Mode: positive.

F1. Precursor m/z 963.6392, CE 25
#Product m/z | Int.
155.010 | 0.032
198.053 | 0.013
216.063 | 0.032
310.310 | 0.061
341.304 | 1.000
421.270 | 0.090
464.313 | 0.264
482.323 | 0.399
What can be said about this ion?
Composition C46H97N2O14P2+; not identified further. Eluted at 185 s.

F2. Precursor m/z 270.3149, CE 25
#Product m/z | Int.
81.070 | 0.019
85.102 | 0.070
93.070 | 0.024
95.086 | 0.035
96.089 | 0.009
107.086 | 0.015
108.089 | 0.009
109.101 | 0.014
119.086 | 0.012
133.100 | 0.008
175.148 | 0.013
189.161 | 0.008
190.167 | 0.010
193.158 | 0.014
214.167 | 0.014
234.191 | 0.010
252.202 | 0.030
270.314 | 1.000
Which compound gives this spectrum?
Small ions: 85.102 C6H13+. Eluted at 184 s.

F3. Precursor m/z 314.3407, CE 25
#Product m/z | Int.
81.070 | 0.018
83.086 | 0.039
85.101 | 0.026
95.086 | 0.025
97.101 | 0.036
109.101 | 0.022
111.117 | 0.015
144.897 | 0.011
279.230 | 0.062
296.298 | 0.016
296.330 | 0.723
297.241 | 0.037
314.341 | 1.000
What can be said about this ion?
Composition C20H44NO+; not identified further. This scan alone may not settle the call. Eluted at 183 s.

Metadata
MS platform: Thermo Q Exactive Plus Orbitrap
Run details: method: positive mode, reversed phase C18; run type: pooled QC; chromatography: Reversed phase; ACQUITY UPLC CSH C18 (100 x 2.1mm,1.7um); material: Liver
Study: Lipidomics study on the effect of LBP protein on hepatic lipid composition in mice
